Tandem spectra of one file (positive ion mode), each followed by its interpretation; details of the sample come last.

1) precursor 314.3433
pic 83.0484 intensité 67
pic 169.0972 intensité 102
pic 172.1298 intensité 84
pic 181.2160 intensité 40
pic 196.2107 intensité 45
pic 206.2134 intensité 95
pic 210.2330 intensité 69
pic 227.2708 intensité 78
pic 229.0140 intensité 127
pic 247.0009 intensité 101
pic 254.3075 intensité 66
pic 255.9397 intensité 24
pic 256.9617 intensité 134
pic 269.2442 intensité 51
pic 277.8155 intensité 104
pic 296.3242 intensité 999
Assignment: Best ion formula, uncertain: C20H44NO+. A better scan would help confirm this. Some main peaks are unassigned, so the spectrum may be mixed. It comes off at 646 s.

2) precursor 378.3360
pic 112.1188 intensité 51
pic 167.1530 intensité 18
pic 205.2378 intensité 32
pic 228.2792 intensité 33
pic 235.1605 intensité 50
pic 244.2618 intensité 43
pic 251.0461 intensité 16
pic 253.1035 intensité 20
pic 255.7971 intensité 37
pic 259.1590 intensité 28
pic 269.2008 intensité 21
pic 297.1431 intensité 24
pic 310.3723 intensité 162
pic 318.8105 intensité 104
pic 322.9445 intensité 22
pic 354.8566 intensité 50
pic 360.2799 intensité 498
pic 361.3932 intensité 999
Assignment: Best ion formula, uncertain: C22H45NNaO2+. Another ion of the same compound would help confirm this. Some main peaks are unassigned, so the spectrum may be mixed. It comes off at 647 s.

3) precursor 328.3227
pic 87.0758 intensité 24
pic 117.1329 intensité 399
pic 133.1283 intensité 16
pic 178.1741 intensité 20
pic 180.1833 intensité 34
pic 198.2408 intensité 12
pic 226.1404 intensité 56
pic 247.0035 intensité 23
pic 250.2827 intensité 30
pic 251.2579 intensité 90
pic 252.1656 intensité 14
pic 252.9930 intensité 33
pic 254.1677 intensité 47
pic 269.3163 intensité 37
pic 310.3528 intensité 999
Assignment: The ion is C20H42NO2+. Some main peaks are unassigned, so the spectrum may be mixed. It comes off at 648 s.

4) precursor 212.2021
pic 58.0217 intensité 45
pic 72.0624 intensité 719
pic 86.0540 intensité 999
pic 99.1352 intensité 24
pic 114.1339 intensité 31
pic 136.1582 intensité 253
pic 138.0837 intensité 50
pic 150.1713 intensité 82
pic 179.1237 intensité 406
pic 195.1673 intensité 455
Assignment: Best ion formula, uncertain: C13H26NO+. Some main peaks are unassigned, so the spectrum may be mixed. It comes off at 651 s.

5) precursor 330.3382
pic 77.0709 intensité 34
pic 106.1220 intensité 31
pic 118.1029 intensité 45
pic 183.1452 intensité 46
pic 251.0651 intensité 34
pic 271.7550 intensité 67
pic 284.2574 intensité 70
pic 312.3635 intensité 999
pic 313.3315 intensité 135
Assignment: Best ion formula, uncertain: C20H44NO2+. Some main peaks are unassigned, so the spectrum may be mixed. It comes off at 652 s.

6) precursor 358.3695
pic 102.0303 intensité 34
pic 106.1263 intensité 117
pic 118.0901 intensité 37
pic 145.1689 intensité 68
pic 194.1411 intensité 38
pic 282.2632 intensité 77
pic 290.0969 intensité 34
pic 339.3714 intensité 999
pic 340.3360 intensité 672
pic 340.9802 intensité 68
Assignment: The ion is C22H48NO2+. It comes off at 652 s.

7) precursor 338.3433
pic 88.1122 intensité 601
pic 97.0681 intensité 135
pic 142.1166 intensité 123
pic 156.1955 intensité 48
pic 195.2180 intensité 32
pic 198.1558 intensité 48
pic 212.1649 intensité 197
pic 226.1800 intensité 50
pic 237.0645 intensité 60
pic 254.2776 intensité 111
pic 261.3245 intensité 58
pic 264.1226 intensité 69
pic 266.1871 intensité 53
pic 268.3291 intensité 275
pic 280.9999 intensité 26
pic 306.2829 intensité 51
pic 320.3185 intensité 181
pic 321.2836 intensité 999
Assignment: Best ion formula, uncertain: C22H44NO+. A better scan would help confirm this. Some main peaks are unassigned, so the spectrum may be mixed. It comes off at 653 s.

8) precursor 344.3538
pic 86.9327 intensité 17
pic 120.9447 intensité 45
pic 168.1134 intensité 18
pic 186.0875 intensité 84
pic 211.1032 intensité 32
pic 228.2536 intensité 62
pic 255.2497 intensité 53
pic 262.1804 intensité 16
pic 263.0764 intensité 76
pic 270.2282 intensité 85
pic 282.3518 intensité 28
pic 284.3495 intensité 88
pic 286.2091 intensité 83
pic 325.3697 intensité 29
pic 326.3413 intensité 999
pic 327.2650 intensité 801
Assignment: Best ion formula, uncertain: C21H46NO2+. A better scan would help confirm this. It comes off at 654 s.

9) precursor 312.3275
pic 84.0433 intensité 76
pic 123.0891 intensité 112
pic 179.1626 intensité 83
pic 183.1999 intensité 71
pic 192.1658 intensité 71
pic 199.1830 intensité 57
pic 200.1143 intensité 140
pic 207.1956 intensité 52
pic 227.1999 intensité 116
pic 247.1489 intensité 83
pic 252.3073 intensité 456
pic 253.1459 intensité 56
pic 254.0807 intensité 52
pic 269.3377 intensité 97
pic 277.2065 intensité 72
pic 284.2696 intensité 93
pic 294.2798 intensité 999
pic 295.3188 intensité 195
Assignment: The ion is C20H42NO+. A better scan would help confirm this. Some main peaks are unassigned, so the spectrum may be mixed. It comes off at 655 s.

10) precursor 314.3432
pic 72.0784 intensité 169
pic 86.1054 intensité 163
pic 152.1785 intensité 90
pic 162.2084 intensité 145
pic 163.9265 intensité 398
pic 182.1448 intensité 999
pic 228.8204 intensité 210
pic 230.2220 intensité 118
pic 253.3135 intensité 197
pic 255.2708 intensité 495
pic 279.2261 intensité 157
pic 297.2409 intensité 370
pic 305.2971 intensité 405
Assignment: Best ion formula, uncertain: C20H44NO+. Some main peaks are unassigned, so the spectrum may be mixed. It comes off at 656 s.

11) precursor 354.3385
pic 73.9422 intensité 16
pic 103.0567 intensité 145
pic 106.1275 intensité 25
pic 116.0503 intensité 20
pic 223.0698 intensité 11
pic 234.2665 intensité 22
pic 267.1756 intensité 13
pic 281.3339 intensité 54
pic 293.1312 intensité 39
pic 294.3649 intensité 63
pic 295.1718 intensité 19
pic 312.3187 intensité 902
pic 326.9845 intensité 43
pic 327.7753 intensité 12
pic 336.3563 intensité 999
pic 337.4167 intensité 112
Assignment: Best ion formula, uncertain: C22H44NO2+. A better scan would help confirm this. Some main peaks are unassigned, so the spectrum may be mixed. It comes off at 657 s.

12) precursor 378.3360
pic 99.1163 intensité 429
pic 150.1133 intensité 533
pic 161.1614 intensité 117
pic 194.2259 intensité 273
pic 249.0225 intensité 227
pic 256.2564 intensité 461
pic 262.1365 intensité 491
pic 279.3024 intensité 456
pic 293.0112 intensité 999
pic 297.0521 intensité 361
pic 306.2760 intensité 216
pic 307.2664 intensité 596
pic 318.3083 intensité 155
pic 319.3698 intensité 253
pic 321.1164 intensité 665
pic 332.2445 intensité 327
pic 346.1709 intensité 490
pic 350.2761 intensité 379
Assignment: The ion is C22H45NNaO2+. Another ion of the same compound would help confirm this. Some main peaks are unassigned, so the spectrum may be mixed. It comes off at 658 s.

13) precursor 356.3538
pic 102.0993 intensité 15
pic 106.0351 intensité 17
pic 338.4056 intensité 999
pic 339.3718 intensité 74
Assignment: The ion is C22H46NO2+. Some main peaks are unassigned, so the spectrum may be mixed. It comes off at 659 s.

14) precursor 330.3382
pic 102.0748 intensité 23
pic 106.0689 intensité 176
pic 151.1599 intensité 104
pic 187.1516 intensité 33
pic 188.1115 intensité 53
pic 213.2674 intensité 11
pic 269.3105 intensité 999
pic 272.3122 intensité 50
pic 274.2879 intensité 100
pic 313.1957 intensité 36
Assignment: The ion is C20H44NO2+. A better scan would help confirm this. Some main peaks are unassigned, so the spectrum may be mixed. It comes off at 662 s.

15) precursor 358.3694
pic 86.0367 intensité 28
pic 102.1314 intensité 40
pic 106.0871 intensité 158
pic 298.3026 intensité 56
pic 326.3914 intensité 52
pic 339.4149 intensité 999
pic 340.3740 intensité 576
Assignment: Best ion formula, uncertain: C22H48NO2+. A better scan would help confirm this. It comes off at 662 s.

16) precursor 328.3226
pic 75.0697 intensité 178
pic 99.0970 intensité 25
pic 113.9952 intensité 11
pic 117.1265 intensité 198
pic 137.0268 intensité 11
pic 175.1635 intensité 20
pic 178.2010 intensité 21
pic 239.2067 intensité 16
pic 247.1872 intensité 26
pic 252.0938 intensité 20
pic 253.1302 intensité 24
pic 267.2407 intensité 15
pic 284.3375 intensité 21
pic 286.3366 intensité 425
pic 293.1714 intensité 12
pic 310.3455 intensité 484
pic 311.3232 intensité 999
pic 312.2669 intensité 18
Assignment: Best ion formula, uncertain: C20H42NO2+. Some main peaks are unassigned, so the spectrum may be mixed. It comes off at 667 s.

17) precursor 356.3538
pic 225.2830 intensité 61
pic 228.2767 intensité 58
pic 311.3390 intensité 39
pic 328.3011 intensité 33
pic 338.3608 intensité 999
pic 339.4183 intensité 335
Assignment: The ion is C22H46NO2+. Some main peaks are unassigned, so the spectrum may be mixed. It comes off at 669 s.

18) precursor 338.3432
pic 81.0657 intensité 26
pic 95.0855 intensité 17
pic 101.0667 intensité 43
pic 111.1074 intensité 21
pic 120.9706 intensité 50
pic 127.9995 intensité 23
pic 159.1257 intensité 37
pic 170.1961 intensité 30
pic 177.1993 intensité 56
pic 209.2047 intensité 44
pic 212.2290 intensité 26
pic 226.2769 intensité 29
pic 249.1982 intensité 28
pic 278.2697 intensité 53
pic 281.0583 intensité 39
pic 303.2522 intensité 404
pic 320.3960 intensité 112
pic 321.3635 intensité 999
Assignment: Best ion formula, uncertain: C22H44NO+. Another ion of the same compound would help confirm this. Some main peaks are unassigned, so the spectrum may be mixed. It comes off at 673 s.

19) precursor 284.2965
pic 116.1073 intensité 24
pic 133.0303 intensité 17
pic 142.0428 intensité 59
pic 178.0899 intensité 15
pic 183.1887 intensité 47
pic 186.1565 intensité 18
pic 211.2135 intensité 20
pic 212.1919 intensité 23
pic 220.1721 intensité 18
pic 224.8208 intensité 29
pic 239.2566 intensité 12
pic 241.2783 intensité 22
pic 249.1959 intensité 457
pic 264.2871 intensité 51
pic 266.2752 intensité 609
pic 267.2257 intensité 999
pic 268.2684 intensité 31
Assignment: Best ion formula, uncertain: C18H38NO+. A better scan would help confirm this. Some main peaks are unassigned, so the spectrum may be mixed. It comes off at 674 s.

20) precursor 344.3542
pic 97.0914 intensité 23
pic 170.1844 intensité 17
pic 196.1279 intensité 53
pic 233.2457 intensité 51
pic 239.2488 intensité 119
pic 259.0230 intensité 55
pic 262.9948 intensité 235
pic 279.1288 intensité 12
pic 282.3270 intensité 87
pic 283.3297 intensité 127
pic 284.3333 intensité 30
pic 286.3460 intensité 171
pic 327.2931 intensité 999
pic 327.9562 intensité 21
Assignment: Best ion formula, uncertain: C21H46NO2+. A better scan would help confirm this. Some main peaks are unassigned, so the spectrum may be mixed. It comes off at 675 s.

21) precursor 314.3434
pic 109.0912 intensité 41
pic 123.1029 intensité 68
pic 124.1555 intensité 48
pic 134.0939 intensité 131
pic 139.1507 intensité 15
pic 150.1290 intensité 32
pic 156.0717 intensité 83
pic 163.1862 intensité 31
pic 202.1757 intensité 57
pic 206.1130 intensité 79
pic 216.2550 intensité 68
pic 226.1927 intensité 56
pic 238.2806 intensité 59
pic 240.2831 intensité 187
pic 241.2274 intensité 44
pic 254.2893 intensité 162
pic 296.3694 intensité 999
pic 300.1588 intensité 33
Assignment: Best ion formula, uncertain: C20H44NO+. A better scan would help confirm this. Some main peaks are unassigned, so the spectrum may be mixed. It comes off at 678 s.

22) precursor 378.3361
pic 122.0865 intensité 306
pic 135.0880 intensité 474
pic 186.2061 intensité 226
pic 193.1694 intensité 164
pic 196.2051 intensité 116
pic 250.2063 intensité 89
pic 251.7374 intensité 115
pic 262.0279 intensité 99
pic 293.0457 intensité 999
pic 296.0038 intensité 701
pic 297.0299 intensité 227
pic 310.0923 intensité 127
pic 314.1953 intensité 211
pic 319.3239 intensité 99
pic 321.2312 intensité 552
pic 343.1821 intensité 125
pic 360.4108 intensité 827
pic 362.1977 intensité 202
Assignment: The ion is C22H45NNaO2+. Another ion of the same compound would help confirm this. Some main peaks are unassigned, so the spectrum may be mixed. It comes off at 678 s.

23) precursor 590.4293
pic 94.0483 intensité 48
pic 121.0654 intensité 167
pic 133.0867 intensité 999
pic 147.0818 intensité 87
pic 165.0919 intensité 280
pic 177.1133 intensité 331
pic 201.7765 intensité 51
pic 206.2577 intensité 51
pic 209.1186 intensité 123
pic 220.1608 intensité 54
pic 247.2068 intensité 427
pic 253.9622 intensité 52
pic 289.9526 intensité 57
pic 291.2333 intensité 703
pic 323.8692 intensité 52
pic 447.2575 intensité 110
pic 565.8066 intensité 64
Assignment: [M+NH4]+ of C31H56O9; a weak lead is CCCCCCCCCc1ccc(OCCOCCOCCOCCOCCOCCOCCOCCO)cc1 or something close to it. It comes off at 681 s.
Structure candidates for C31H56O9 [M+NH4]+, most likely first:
- 34% CCCCCCCCCc1ccc(OCCOCCOCCOCCOCCOCCOCCOCCO)cc1
- 4% CCC(C)CCC(CC)c1ccc(OCCOCCOCCOCCOCCOCCOCCOCCO)cc1
- 4% CCCCCCC(C)(C)c1ccc(OCCOCCOCCOCCOCCOCCOCCOCCO)cc1
- 3% CCCCC(CCCC)c1ccc(OCCOCCOCCOCCOCCOCCOCCOCCO)cc1
- 55% something else
Assigned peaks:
- 291.2333 C19H31O2+
- 247.2068 C17H27O+
- 209.1186 C12H17O3+
- 165.0919 C10H13O2+
- 147.0818 C10H11O+
- 121.0654 C8H9O+

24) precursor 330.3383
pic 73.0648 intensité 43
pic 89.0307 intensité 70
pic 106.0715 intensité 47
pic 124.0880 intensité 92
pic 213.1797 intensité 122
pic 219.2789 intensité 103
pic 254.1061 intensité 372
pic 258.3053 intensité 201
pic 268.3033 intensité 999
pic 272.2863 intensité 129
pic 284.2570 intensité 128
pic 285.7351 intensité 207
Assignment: Best ion formula, uncertain: C20H44NO2+. Some main peaks are unassigned, so the spectrum may be mixed. It comes off at 682 s.

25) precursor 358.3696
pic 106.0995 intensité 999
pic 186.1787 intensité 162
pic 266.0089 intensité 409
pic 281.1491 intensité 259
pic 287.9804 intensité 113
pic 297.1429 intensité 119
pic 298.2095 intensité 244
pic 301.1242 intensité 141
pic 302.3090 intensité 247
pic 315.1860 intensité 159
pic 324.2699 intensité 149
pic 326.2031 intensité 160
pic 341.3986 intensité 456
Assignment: Best ion formula, uncertain: C22H48NO2+. It comes off at 683 s.

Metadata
Source: Homo sapiens
Instrument: LTQ Orbitrap Velos
Time: 48 h
Strain: HEK293T
Material: cells
Treatment: viral protein orf7b plasmid
Dataset: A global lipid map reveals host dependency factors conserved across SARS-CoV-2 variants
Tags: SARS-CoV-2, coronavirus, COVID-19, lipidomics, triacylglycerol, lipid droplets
